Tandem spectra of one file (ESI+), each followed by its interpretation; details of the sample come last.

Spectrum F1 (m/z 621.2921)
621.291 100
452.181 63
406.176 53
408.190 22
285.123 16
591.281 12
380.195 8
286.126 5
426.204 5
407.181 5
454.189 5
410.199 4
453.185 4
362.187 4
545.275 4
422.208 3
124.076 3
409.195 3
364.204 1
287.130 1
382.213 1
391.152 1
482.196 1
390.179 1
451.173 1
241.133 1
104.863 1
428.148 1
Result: Precursor loses CH2O to 591.281. Formula candidates: C33H41N4O8+ 0.09. Collision energy 27.5.

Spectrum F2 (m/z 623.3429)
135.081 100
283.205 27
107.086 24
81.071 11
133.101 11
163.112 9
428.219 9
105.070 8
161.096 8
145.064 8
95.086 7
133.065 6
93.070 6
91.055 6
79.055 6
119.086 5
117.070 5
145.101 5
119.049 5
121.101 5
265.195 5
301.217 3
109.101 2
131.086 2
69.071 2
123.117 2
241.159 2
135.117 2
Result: Ion formula probably C33H51O11+. Collision energy 27.5.
Chance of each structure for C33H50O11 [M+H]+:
  Cotylenin A, COCC1OC(OC2C3=C(C(C)C)CCC3(C)C=C3C(CCC3(O)COC)C(C)C2O)C(O)C2OC3OC12OC3(C)C1CO1 18%
  other 82%
Peak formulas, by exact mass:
  79.055 = C6H7+
  81.071 = C6H9+
  91.055 = C7H7+
  93.070 = C7H9+
  95.086 = C7H11+
  105.070 = C8H9+
  107.086 = C8H11+
  117.070 = C9H9+
  119.049 = C8H7O+
  119.086 = C9H11+
  121.101 = C9H13+
  133.065 = C9H9O+
  133.101 = C10H13+
  135.081 = C9H11O+
  145.064 = C10H9O+
  145.101 = C11H13+
  161.096 = C11H13O+
  163.112 = C11H15O+
  265.195 = C20H25+
  283.205 = C20H27O+

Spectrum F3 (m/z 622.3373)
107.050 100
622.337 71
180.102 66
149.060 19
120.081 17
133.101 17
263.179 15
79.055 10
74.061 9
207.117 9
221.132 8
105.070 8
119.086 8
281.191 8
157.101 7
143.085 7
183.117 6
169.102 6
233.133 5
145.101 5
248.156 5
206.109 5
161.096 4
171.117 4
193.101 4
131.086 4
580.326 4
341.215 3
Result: Ion C36H48NO8+, likely [M+H]+ of C36H47NO8; structure open. Collision energy 27.5.
Peak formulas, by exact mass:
  74.061 = C3H8NO+
  79.055 = C6H7+
  105.070 = C8H9+
  107.050 = C7H7O+
  119.086 = C9H11+
  120.081 = C8H10N+
  131.086 = C10H11+
  133.101 = C10H13+
  143.085 = C11H11+
  145.101 = C11H13+
  149.060 = C9H9O2+
  157.101 = C12H13+
  161.096 = C11H13O+
  169.102 = C13H13+
  171.117 = C13H15+
  180.102 = C10H14NO2+
  183.117 = C14H15+
  193.101 = C15H13+
  207.117 = C16H15+
  221.132 = C17H17+
  233.133 = C18H17+
  263.179 = C20H23+
  281.191 = C20H25O+
  622.337 = C36H48NO8+ precursor

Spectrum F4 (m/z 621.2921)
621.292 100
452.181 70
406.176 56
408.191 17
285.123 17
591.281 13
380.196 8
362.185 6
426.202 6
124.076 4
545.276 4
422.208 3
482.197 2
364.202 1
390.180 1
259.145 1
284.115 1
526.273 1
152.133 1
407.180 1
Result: Precursor loses CH2O to 591.281. Low-mass fragments fit 124.076 C7H10NO+. Formula candidates: C33H41N4O8+ 0.10. Collision energy 27.5.

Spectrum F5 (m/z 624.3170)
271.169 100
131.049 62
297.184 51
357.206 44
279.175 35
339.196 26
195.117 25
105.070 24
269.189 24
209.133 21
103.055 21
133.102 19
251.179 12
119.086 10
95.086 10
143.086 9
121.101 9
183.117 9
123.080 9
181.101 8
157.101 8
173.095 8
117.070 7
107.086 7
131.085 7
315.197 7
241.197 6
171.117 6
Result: Tentatively taxinine, C=C1C(OC(=O)C=Cc2ccccc2)CCC2(C)C(OC(C)=O)C(OC(C)=O)C3=C(C)C(=O)CC(C(OC(C)=O)C12)C3(C)C or a related isomer (C35H42O9, [M+NH4]+). Likely class: Prenol lipids. Collision energy 27.5.
Chance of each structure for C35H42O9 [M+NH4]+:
  taxinine, C=C1C(OC(=O)C=Cc2ccccc2)CCC2(C)C(OC(C)=O)C(OC(C)=O)C3=C(C)C(=O)CC(C(OC(C)=O)C12)C3(C)C 41%
  2-deacetoxytaxinine B, C=C1C(OC(=O)C=Cc2ccccc2)CC(OC(C)=O)C2(C)C1CC1CC(=O)C(C)=C(C(OC(C)=O)C2OC(C)=O)C1(C)C 10%
  CC(=O)OC1C2=C(C)C(=O)CC(C(OC(C)=O)C3C(COC(=O)C=Cc4ccccc4)=CCCC3(C)C1OC(C)=O)C2(C)C 5%
  Taxuspine C, C=C1C(OC(=O)C=Cc2ccccc2)CCC2(C)C(OC(C)=O)C(OC(C)=O)C34C(C)C(=O)CC(C(OC(C)=O)C123)C4(C)C 3%
  other 41%
Peak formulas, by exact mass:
  95.086 = C7H11+
  103.055 = C8H7+
  105.070 = C8H9+
  107.086 = C8H11+
  117.070 = C9H9+
  119.086 = C9H11+
  121.101 = C9H13+
  123.080 = C8H11O+
  131.049 = C9H7O+
  131.085 = C10H11+
  133.102 = C10H13+
  143.086 = C11H11+
  157.101 = C12H13+
  171.117 = C13H15+
  181.101 = C14H13+
  183.117 = C14H15+
  195.117 = C15H15+
  209.133 = C16H17+
  269.189 = C19H25O+
  271.169 = C18H23O2+
  279.175 = C20H23O+
  339.196 = C22H27O3+
  357.206 = C22H29O4+

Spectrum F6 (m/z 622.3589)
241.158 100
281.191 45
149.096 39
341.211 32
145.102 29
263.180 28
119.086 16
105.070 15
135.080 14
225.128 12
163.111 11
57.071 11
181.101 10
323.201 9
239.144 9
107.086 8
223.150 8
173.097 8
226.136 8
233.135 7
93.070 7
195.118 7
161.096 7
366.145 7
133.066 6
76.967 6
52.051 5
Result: Ion formula probably C33H52NO10+. Collision energy 27.5.
Chance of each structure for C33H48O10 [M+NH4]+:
  C=C1C(OC(C)=O)CCC2(C)C(OC(C)=O)C(OC(C)=O)C3=C(C)CC(OC(=O)C(C)CC)C(C(OC(C)=O)C12)C3(C)C 14%
  other 86%
Peak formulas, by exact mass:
  57.071 = C4H9+
  93.070 = C7H9+
  105.070 = C8H9+
  107.086 = C8H11+
  119.086 = C9H11+
  133.066 = C9H9O+
  135.080 = C9H11O+
  145.102 = C11H13+
  149.096 = C10H13O+
  161.096 = C11H13O+
  163.111 = C11H15O+
  181.101 = C14H13+
  195.118 = C15H15+
  225.128 = C16H17O+
  239.144 = C17H19O+
  241.158 = C17H21O+
  263.180 = C20H23+
  281.191 = C20H25O+
  323.201 = C22H27O2+
  341.211 = C22H29O3+

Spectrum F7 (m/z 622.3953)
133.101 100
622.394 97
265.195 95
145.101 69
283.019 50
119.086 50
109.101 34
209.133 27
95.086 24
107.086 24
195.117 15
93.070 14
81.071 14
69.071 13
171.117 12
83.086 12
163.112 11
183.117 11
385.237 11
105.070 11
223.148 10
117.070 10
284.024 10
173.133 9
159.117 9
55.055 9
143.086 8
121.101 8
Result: Ion formula probably C34H56NO9+. Collision energy 27.5.
Peak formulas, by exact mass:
  55.055 = C4H7+
  69.071 = C5H9+
  81.071 = C6H9+
  83.086 = C6H11+
  93.070 = C7H9+
  95.086 = C7H11+
  105.070 = C8H9+
  107.086 = C8H11+
  109.101 = C8H13+
  117.070 = C9H9+
  119.086 = C9H11+
  121.101 = C9H13+
  133.101 = C10H13+
  143.086 = C11H11+
  145.101 = C11H13+
  159.117 = C12H15+
  163.112 = C11H15O+
  171.117 = C13H15+
  173.133 = C13H17+
  183.117 = C14H15+
  195.117 = C15H15+
  209.133 = C16H17+
  223.148 = C17H19+
  265.195 = C20H25+
  385.237 = C24H33O4+
  622.394 = C34H56NO9+ precursor

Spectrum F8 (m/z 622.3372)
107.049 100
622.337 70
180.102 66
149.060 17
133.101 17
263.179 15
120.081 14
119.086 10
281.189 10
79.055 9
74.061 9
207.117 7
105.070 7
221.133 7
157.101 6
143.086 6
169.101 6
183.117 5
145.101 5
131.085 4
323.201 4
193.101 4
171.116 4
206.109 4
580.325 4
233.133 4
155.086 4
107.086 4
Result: Ion C36H48NO8+, likely [M+H]+ of C36H47NO8; structure open. Collision energy 27.5.
Peak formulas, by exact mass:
  74.061 = C3H8NO+
  79.055 = C6H7+
  105.070 = C8H9+
  107.049 = C7H7O+
  119.086 = C9H11+
  120.081 = C8H10N+
  131.085 = C10H11+
  133.101 = C10H13+
  143.086 = C11H11+
  145.101 = C11H13+
  149.060 = C9H9O2+
  157.101 = C12H13+
  169.101 = C13H13+
  180.102 = C10H14NO2+
  183.117 = C14H15+
  193.101 = C15H13+
  207.117 = C16H15+
  221.133 = C17H17+
  263.179 = C20H23+
  281.189 = C20H25O+
  323.201 = C22H27O2+
  622.337 = C36H48NO8+ precursor

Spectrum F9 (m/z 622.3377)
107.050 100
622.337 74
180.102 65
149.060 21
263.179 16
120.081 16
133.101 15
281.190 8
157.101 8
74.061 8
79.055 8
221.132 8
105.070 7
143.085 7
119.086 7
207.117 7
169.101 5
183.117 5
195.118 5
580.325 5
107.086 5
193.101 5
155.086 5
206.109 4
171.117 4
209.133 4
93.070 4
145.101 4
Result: Ion C36H48NO8+, likely [M+H]+ of C36H47NO8; structure open. Collision energy 27.5.
Peak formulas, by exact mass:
  74.061 = C3H8NO+
  79.055 = C6H7+
  105.070 = C8H9+
  107.050 = C7H7O+
  107.086 = C8H11+
  119.086 = C9H11+
  120.081 = C8H10N+
  133.101 = C10H13+
  143.085 = C11H11+
  149.060 = C9H9O2+
  155.086 = C12H11+
  157.101 = C12H13+
  169.101 = C13H13+
  171.117 = C13H15+
  180.102 = C10H14NO2+
  183.117 = C14H15+
  193.101 = C15H13+
  195.118 = C15H15+
  207.117 = C16H15+
  209.133 = C16H17+
  221.132 = C17H17+
  263.179 = C20H23+
  281.190 = C20H25O+
  622.337 = C36H48NO8+ precursor

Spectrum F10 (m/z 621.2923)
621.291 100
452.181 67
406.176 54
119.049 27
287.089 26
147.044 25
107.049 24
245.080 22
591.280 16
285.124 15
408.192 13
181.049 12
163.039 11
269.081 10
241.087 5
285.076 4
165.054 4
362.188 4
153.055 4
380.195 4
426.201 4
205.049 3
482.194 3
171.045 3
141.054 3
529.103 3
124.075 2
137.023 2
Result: Low-mass fragments fit 153.055 C8H9O3+, 107.049 C7H7O+. Formula candidates: C33H41N4O8+ 0.09. Collision energy 27.5.

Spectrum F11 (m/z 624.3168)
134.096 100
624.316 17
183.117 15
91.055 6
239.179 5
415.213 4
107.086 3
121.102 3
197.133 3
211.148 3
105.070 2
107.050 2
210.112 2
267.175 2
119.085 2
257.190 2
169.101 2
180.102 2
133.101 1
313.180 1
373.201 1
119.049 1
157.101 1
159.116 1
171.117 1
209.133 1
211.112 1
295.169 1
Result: Ion formula probably C35H46NO9+. Collision energy 27.5.
Peak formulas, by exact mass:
  91.055 = C7H7+
  134.096 = C9H12N+
  183.117 = C14H15+
  239.179 = C18H23+
  415.213 = C24H31O6+
  624.316 = C35H46NO9+ precursor

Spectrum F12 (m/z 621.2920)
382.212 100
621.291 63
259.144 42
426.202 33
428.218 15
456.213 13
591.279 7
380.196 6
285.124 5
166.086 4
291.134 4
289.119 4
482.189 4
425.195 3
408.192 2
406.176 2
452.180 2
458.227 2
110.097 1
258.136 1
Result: Ion formula probably C33H41N4O8+. Collision energy 27.5.
Peak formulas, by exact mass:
  166.086 = C9H12NO2+
  259.144 = C15H19N2O2+
  285.124 = C16H17N2O3+
  291.134 = C15H19N2O4+
  380.196 = C22H26N3O3+
  382.212 = C22H28N3O3+
  426.202 = C23H28N3O5+
  428.218 = C23H30N3O5+
  456.213 = C24H30N3O6+
  621.291 = C33H41N4O8+ precursor

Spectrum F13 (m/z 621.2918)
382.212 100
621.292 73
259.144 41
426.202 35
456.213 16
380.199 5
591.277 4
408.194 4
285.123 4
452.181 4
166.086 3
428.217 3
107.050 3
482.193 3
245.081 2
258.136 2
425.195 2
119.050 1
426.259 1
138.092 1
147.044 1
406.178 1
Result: Ion formula probably C33H41N4O8+. Collision energy 27.5.
Peak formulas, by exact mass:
  259.144 = C15H19N2O2+
  382.212 = C22H28N3O3+
  426.202 = C23H28N3O5+
  456.213 = C24H30N3O6+
  621.292 = C33H41N4O8+ precursor

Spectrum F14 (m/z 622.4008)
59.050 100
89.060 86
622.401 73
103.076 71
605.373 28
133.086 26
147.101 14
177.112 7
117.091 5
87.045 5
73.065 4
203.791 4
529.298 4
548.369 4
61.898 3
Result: Tentatively COCCOCCOCCOCCOCCOCCOCCOCCOCCOCCOCCOCCOCCO (C27H56O14, [M+NH4]+). Likely class: Organooxygen compounds. Collision energy 27.5.
Chance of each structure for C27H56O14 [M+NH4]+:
  COCCOCCOCCOCCOCCOCCOCCOCCOCCOCCOCCOCCOCCO 64%
  other 36%
Peak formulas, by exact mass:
  59.050 = C3H7O+
  87.045 = C4H7O2+
  89.060 = C4H9O2+
  103.076 = C5H11O2+
  117.091 = C6H13O2+
  133.086 = C6H13O3+
  147.101 = C7H15O3+
  177.112 = C8H17O4+
  622.401 = C27H60NO14+ precursor

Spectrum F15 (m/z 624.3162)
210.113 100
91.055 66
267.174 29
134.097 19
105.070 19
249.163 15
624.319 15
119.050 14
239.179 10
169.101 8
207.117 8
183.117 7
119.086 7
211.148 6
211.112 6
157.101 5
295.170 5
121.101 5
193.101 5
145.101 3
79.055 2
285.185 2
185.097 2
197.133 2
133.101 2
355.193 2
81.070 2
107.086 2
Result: Ion formula probably C35H46NO9+. Collision energy 27.5.
Chance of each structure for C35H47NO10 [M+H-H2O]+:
  Taxine A, CC(=O)OC1CC2C(OC(C)=O)C=C3CC(C)(C(=O)C(O)C(=C1C)C2(C)C)C(O)CC3OC(=O)C(O)C(c1ccccc1)N(C)C 30%
  other 70%
Peak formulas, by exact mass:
  91.055 = C7H7+
  105.070 = C8H9+
  119.050 = C8H7O+
  119.086 = C9H11+
  121.101 = C9H13+
  134.097 = C9H12N+
  157.101 = C12H13+
  169.101 = C13H13+
  183.117 = C14H15+
  193.101 = C15H13+
  207.117 = C16H15+
  210.113 = C11H16NO3+
  211.112 = C15H15O+
  211.148 = C16H19+
  239.179 = C18H23+
  249.163 = C19H21+
  267.174 = C19H23O+
  295.170 = C20H23O2+
  624.319 = C35H46NO9+ precursor

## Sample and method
Organism listed for the study: Taxus wallichiana var. chinensis
Mass spectrometer: Q Exactive
Study: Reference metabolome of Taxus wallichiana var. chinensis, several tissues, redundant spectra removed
